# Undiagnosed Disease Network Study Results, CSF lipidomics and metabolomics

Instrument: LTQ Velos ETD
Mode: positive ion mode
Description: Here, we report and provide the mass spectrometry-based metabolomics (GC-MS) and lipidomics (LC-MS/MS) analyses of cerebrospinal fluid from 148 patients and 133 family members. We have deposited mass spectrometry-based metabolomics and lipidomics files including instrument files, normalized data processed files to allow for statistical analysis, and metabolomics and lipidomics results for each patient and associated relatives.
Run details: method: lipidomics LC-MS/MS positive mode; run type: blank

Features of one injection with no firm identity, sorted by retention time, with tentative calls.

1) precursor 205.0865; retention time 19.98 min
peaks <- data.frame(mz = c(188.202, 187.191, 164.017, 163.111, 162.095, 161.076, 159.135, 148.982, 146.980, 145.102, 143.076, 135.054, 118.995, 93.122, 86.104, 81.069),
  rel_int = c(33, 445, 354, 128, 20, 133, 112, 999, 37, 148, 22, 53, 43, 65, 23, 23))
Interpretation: Best ion formula, uncertain: C12H13O3+. A better scan would help confirm this. Some main peaks are unassigned, so the spectrum may be mixed.

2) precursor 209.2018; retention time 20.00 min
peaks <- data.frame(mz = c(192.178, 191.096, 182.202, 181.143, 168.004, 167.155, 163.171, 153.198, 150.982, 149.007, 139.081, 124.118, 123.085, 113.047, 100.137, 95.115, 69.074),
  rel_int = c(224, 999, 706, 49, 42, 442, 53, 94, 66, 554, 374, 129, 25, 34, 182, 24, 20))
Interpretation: Neutral losses: C3H6 to 167.155. Composition C13H25N2+; not identified further. A better scan would help confirm this.

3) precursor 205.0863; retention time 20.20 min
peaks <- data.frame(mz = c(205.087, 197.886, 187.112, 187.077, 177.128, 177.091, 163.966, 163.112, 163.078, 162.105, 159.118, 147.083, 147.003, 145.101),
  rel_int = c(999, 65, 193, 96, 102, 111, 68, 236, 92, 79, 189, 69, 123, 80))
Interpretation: Neutral losses: H2O to 187.077, CO to 177.091. Best ion formula, uncertain: C12H13O3+. A better scan would help confirm this.

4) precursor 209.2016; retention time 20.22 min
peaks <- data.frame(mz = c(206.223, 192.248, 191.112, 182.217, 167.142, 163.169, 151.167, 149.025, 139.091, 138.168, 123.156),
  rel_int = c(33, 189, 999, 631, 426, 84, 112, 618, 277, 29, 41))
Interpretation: Composition C13H25N2+; not identified further. A better scan would help confirm this.

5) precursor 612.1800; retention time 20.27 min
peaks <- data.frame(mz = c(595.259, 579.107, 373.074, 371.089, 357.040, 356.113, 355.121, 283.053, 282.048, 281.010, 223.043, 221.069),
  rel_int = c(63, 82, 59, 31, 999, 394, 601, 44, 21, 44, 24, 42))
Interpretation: Likely siloxane background ion. A better scan would help confirm this. Estimated probability 0.92.

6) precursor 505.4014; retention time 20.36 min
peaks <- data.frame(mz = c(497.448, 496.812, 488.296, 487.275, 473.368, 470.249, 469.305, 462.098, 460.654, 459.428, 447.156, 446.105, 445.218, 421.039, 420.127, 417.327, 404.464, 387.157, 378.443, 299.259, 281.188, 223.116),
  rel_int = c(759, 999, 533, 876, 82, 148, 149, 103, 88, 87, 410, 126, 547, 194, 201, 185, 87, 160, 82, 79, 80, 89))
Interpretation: Best ion formula, uncertain: C30H53N2O4+. A better scan would help confirm this. Some main peaks are unassigned, so the spectrum may be mixed.

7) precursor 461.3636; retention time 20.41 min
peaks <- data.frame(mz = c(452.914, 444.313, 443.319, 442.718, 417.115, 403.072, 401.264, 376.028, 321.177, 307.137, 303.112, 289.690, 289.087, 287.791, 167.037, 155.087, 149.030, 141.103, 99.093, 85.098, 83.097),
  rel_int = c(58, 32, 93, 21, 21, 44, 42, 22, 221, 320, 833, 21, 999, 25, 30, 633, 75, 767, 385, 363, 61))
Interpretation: Composition C29H49O4+; not identified further. A better scan would help confirm this. Some main peaks are unassigned, so the spectrum may be mixed.

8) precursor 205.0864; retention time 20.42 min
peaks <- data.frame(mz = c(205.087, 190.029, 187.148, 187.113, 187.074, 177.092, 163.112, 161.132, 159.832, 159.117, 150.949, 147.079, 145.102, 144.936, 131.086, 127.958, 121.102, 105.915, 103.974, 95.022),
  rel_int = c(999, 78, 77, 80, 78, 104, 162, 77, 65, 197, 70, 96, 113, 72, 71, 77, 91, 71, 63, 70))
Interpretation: Neutral losses: CO to 177.092, C2H2O3 to 131.086. Composition C12H13O3+; not identified further. A better scan would help confirm this.

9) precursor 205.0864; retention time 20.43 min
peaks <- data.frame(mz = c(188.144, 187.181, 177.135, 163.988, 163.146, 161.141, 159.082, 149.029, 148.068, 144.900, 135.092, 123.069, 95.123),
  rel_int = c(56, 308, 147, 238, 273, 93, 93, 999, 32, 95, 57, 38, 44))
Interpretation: Composition C12H13O3+; not identified further. A better scan would help confirm this. Some main peaks are unassigned, so the spectrum may be mixed.

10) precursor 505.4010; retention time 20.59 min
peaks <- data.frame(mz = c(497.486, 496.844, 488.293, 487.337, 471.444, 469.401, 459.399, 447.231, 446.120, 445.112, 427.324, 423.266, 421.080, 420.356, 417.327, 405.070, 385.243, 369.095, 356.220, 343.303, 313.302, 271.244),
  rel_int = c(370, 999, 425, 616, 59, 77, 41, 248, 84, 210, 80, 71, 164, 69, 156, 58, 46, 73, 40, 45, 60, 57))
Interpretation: Best ion formula, uncertain: C30H53N2O4+. A better scan would help confirm this. Some main peaks are unassigned, so the spectrum may be mixed.

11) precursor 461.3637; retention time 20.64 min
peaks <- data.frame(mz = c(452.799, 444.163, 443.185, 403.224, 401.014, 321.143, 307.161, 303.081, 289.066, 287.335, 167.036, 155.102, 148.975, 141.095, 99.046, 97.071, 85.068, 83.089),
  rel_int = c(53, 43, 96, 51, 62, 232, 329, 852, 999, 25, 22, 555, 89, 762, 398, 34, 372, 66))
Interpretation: Composition C29H49O4+; not identified further. A better scan would help confirm this. Some main peaks are unassigned, so the spectrum may be mixed.

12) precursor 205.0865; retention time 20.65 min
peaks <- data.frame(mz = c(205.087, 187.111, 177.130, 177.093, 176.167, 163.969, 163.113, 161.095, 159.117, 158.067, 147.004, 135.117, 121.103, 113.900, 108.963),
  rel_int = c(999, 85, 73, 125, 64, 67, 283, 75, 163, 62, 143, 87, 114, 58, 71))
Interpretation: Neutral losses: CO to 177.093. Best ion formula, uncertain: C12H13O3+. A better scan would help confirm this.

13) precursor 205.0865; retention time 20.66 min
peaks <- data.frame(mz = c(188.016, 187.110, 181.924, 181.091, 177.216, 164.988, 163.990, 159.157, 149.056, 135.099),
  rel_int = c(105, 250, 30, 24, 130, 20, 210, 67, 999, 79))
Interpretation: Best ion formula, uncertain: C12H13O3+. A better scan would help confirm this. Some main peaks are unassigned, so the spectrum may be mixed.

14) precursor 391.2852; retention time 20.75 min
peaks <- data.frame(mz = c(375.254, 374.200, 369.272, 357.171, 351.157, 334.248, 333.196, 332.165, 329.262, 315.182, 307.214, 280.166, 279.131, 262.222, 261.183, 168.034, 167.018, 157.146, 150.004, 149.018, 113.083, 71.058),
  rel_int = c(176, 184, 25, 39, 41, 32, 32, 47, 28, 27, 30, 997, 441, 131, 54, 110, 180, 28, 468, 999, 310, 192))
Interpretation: Best ion formula, uncertain: C24H39O4+. Some main peaks are unassigned, so the spectrum may be mixed.

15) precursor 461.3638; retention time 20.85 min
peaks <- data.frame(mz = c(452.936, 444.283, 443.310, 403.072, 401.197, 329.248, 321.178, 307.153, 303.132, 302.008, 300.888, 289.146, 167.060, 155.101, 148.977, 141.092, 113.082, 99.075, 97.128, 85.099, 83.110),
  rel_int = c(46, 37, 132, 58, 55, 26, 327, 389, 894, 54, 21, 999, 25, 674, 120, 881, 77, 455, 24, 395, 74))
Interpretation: Composition C29H49O4+; not identified further. A better scan would help confirm this. Some main peaks are unassigned, so the spectrum may be mixed.
